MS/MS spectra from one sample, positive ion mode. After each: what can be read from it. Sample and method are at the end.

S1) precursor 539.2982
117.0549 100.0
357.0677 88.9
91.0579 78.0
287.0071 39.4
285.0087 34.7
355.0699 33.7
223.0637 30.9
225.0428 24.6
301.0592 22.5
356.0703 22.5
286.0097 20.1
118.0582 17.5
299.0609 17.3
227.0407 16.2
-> Fragments with one fitting formula: 117.0549 C5H9O3+. No formula scored well. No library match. tR 11.1 min.

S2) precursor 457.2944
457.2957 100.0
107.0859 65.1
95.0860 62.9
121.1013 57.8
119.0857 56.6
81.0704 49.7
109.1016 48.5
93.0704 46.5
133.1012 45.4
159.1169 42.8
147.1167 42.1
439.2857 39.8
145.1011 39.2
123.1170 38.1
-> Peaks explained: 119.0857 C9H11+, 107.0859 C8H11+, 95.0860 C7H11+. Tentatively Ambruticin, CCC1OC(C(C)=CC(C)C=CC2C(C)C2C=CC2OC(CC(=O)O)CC(O)C2O)CC=C1C (C28H42O6, [M+H-H2O]+). tR 10.4 min.
Chance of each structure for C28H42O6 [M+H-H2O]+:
- 0.65 Ambruticin, CCC1OC(C(C)=CC(C)C=CC2C(C)C2C=CC2OC(CC(=O)O)CC(O)C2O)CC=C1C
- 0.35 other

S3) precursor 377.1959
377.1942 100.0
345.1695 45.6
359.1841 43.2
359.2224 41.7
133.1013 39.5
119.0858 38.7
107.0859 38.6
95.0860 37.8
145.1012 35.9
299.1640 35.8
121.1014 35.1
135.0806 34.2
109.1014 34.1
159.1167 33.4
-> Losses from the precursor: CH4O to 345.1695. Peaks explained: 345.1695 C20H25O5+, 119.0858 C9H11+. C21H29O6+; most likely C21H28O6 as [M+H]+. No structure assigned. tR 9.2 min.

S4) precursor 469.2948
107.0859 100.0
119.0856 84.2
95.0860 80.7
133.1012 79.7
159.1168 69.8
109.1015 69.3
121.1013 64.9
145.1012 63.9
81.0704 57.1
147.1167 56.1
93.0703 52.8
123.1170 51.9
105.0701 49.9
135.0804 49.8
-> Assigned ions: 147.1167 C11H15+, 119.0856 C9H11+, 109.1015 C8H13+, 107.0859 C8H11+, 95.0860 C7H11+, 81.0704 C6H9+. Tentative composition C29H41O5+. tR 10.3 min.

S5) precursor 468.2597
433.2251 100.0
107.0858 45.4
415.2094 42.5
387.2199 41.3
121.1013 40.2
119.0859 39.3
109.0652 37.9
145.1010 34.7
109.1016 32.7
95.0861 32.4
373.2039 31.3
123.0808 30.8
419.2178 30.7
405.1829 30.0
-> Peaks explained: 119.0859 C9H11+, 109.1016 C8H13+, 109.0652 C7H9O+, 107.0858 C8H11+, 95.0861 C7H11+. C24H38NO8+; most likely C24H34O8 as [M+NH4]+. No structure assigned. tR 8.3 min.

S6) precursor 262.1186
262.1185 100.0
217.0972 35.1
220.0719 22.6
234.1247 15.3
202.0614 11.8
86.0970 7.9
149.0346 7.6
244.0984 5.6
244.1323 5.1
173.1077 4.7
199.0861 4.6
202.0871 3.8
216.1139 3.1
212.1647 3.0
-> Losses from the precursor: CO to 234.1247, C3H6 to 220.0719, CH3NO to 217.0972. [M+H]+ of C13H15N3O3, probably Imazapyr, CC(C)C1(C)NC(c2ncccc2C(=O)O)=NC1=O. Likely class: Carboxylic acids and derivatives. tR 4.3 min.
Chance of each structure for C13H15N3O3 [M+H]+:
- 0.82 Imazapyr, CC(C)C1(C)NC(c2ncccc2C(=O)O)=NC1=O
- 0.18 other

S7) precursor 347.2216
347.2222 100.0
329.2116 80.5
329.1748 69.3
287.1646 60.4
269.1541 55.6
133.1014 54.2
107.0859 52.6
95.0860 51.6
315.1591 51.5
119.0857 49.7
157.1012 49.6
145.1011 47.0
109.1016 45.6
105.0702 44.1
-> Losses from the precursor: H2O to 329.2116. Fragment formulas: 329.2116 C21H29O3+, 287.1646 C18H23O3+, 269.1541 C18H21O2+, 107.0859 C8H11+. C21H31O4+; most likely C21H30O4 as [M+H]+. No structure assigned. tR 9.6 min.

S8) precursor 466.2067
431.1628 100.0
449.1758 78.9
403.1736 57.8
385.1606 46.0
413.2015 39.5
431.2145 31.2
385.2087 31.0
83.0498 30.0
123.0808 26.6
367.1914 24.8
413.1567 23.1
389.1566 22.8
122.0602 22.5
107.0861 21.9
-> Assigned ions: 107.0861 C8H11+, 83.0498 C5H7O+. Ion formula C23H32NO9+; adduct and structure open. tR 6.5 min.

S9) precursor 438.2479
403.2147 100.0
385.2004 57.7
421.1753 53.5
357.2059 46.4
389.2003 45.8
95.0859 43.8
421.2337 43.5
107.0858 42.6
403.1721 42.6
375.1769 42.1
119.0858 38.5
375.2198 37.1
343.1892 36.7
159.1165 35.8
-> Assigned ions: 385.2004 C23H29O5+, 357.2059 C22H29O4+, 95.0859 C7H11+. Ion formula C23H36NO7+; adduct and structure open. tR 8.3 min.

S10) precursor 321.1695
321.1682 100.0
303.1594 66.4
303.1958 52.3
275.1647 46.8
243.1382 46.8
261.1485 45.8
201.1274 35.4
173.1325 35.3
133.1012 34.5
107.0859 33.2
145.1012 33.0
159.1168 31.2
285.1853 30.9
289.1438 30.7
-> Losses from the precursor: H2O to 303.1594, CH4O to 289.1438, CH2O2 to 275.1647, C2H4O2 to 261.1485. Fragment formulas: 303.1594 C18H23O4+, 275.1647 C17H23O3+, 261.1485 C16H21O3+, 243.1382 C16H19O2+. C18H25O5+; most likely C18H24O5 as [M+H]+. No structure assigned. tR 8.6 min.

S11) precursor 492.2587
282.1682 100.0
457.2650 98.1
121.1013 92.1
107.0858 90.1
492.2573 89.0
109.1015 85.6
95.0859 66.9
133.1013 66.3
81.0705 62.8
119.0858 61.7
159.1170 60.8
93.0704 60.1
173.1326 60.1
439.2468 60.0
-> Peaks explained: 109.1015 C8H13+, 107.0858 C8H11+, 95.0859 C7H11+. Tentative composition C26H38NO8+. tR 9.4 min.

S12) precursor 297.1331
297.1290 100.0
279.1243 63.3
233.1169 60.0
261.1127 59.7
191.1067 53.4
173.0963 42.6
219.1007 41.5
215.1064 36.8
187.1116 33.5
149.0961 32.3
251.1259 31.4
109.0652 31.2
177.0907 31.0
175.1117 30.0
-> Losses from the precursor: 2 H2O to 261.1127, CH2O2 + H2O to 233.1169. Assigned ions: 261.1127 C15H17O4+, 233.1169 C14H17O3+, 219.1007 C13H15O3+, 215.1064 C14H15O2+, 191.1067 C12H15O2+, 187.1116 C13H15O+. C15H21O6+; most likely C15H20O6 as [M+H]+. No structure assigned. tR 4.4 min.

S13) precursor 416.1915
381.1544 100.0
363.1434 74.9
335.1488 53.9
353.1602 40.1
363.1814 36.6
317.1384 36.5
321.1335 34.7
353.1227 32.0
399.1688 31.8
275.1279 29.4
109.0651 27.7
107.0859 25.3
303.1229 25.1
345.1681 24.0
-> Losses from the precursor: H2O + NH3 to 381.1544. Fragment formulas: 381.1544 C19H25O8+, 363.1434 C19H23O7+, 353.1602 C18H25O7+, 335.1488 C18H23O6+, 321.1335 C17H21O6+, 317.1384 C18H21O5+. C19H30NO9+; most likely C19H26O9 as [M+NH4]+. No structure assigned. tR 5.2 min.

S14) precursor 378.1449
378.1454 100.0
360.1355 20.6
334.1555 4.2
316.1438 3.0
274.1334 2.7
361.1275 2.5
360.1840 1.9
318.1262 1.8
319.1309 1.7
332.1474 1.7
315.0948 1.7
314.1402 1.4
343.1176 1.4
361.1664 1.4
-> Losses from the precursor: H2O to 360.1355, CO2 to 334.1555. Ranked ion formulas (unconfirmed): C21H20N3O4+, score 0.57. If right, neutral C21H19N3O4, [M+H]+. Under C21H20N3O4+: main product ions: 360.1355 C21H18N3O3+, 334.1555 C20H20N3O2+, 316.1438 C20H18N3O+, 274.1334 C18H16N3+. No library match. tR 4.9 min.

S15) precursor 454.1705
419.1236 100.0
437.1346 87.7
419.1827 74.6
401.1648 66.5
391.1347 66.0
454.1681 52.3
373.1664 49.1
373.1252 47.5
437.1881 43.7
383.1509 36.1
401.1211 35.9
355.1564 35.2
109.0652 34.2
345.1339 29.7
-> Fragments with one fitting formula: 109.0652 C7H9O+. No formula scored well. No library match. tR 4.7 min.

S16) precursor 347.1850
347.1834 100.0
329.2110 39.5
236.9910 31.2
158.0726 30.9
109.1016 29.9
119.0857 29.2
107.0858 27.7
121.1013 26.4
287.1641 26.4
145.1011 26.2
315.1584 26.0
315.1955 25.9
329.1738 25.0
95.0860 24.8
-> Losses from the precursor: H2O to 329.1738, CH4O to 315.1584, C2H4O2 to 287.1641. Assigned ions: 287.1641 C18H23O3+, 119.0857 C9H11+, 109.1016 C8H13+, 107.0858 C8H11+. Ion formula C20H27O5+; adduct and structure open. tR 9.7 min.

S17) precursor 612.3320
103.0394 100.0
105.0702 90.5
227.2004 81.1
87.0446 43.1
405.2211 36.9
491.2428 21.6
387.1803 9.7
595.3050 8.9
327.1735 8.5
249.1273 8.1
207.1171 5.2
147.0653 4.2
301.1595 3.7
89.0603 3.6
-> Ranked ion formulas (unconfirmed): C38H46NO6+, score 0.63. Under C38H46NO6+: peaks explained: 227.2004 C14H27O2+, 105.0702 C8H9+, 103.0394 C4H7O3+. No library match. tR 10.7 min.

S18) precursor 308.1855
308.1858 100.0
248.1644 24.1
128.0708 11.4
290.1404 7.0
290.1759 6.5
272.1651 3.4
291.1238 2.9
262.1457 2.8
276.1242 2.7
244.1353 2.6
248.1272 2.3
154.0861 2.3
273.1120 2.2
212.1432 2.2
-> Losses from the precursor: H2O to 290.1759, 2 H2O to 272.1651, C2H4O2 to 248.1644. Assigned ions: 290.1759 C17H24NO3+, 248.1644 C15H22NO2+, 128.0708 C6H10NO2+. Tentative composition C17H26NO4+. tR 5.2 min.

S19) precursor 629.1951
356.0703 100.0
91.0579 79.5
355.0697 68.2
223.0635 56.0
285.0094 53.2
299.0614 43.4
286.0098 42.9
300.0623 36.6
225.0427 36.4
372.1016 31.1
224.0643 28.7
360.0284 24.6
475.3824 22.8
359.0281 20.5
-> No formula scored well. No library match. tR 11.6 min.

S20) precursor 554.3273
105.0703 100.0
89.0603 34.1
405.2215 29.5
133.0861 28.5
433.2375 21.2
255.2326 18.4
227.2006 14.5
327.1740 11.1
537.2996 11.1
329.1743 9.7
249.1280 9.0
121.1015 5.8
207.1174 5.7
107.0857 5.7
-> Fragments with one fitting formula: 107.0857 C8H11+, 105.0703 C8H9+. No formula scored well. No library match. tR 10.8 min.

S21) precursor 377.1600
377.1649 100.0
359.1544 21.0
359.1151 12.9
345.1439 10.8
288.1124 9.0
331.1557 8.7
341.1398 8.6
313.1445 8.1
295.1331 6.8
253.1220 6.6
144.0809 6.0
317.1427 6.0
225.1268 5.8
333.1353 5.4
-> Losses from the precursor: 2 H2O to 341.1398, CH2O2 to 331.1557, CH2O2 + H2O to 313.1445. Fragments with one fitting formula: 144.0809 C10H10N+. No formula scored well. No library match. tR 4.8 min.

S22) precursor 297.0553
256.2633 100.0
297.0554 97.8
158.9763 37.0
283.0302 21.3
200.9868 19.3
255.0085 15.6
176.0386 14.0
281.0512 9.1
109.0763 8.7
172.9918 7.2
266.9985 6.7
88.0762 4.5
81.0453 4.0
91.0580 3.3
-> Losses from the precursor: C3H6 to 255.0085. Tentatively imazalil, C=CCOC(Cn1ccnc1)c1ccc(Cl)cc1Cl (C14H14Cl2N2O, [M+H]+). tR 11.1 min.

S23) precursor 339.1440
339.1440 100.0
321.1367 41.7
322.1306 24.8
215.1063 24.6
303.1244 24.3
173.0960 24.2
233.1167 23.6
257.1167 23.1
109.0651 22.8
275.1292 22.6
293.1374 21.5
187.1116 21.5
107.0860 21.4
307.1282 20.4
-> Losses from the precursor: 2 H2O to 303.1244, CH2O2 + H2O to 275.1292. Main product ions: 257.1167 C16H17O3+, 233.1167 C14H17O3+, 215.1063 C14H15O2+, 109.0651 C7H9O+. Tentative composition C17H23O7+. tR 4.6 min.

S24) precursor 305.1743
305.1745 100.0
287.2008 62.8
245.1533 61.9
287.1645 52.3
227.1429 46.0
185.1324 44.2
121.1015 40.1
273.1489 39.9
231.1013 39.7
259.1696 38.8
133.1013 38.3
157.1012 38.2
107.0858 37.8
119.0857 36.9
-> Losses from the precursor: H2O to 287.1645, CH4O to 273.1489, CH2O2 to 259.1696, C2H4O2 to 245.1533. Main product ions: 287.1645 C18H23O3+, 245.1533 C16H21O2+, 227.1429 C16H19O+. Ion formula C18H25O4+; adduct and structure open. tR 9.8 min.

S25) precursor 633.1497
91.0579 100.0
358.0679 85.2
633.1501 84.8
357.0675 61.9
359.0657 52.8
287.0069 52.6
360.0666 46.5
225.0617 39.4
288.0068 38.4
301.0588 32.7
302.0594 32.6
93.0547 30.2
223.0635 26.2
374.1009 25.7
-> Fragments with one fitting formula: 93.0547 C3H9O3+. No formula scored well. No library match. tR 11.5 min.

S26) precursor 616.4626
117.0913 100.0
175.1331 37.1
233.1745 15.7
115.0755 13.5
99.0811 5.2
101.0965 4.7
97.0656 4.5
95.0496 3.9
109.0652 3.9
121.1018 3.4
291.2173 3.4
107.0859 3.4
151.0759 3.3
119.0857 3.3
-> Fragments: 175.1331 C9H19O3+, 117.0913 C6H13O2+. Tentatively PPG (10), CC(O)COC(C)COC(C)COC(C)COC(C)COC(C)COC(C)COC(C)COC(C)COC(C)CO (C30H62O11, [M+NH4]+). tR 8.9 min.
Chance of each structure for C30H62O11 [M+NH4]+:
- 0.66 PPG (10), CC(O)COC(C)COC(C)COC(C)COC(C)COC(C)COC(C)COC(C)COC(C)COC(C)CO
- 0.07 CC(O)COC(C)COC(C)COC(C)COC(C)COCC(C)OCC(C)OCC(C)OCC(C)OCC(C)O
- 0.27 other

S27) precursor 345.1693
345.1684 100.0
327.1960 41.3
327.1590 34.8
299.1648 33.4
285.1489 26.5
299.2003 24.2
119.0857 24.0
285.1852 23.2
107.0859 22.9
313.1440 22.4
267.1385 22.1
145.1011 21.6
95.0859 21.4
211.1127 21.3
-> Losses from the precursor: H2O to 327.1590, CH4O to 313.1440, CH2O2 to 299.1648, C2H4O2 to 285.1489. Fragments: 327.1590 C20H23O4+, 299.1648 C19H23O3+. Ion formula C20H25O5+; adduct and structure open. tR 9.1 min.

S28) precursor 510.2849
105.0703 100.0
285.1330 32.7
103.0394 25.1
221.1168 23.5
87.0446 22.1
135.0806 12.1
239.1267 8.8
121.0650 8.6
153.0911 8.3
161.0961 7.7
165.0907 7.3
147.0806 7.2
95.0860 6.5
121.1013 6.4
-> Ranked ion formulas (unconfirmed): C30H40NO6+, score 0.85. Under C30H40NO6+: fragment formulas: 285.1330 C14H21O6+, 105.0703 C8H9+. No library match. tR 10.3 min.

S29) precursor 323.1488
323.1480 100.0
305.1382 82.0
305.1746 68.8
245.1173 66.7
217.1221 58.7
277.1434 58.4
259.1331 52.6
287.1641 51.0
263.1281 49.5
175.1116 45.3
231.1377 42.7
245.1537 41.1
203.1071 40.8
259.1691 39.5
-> Losses from the precursor: H2O to 305.1382, CH2O2 to 277.1434, C2H4O2 to 263.1281, CH2O2 + H2O to 259.1331. Assigned ions: 305.1382 C17H21O5+, 245.1173 C15H17O3+. C17H23O6+; most likely C17H22O6 as [M+H]+. No structure assigned. tR 6.4 min.

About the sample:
Source given for the study: environmental samples
Acquired on: Q Exactive
Preparation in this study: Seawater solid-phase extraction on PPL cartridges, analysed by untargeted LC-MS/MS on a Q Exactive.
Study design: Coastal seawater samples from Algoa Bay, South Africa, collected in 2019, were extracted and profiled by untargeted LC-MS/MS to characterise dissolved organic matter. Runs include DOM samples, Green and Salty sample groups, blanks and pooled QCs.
Material: coastal sea water DOM
Extract: PPL solid-phase extraction
Data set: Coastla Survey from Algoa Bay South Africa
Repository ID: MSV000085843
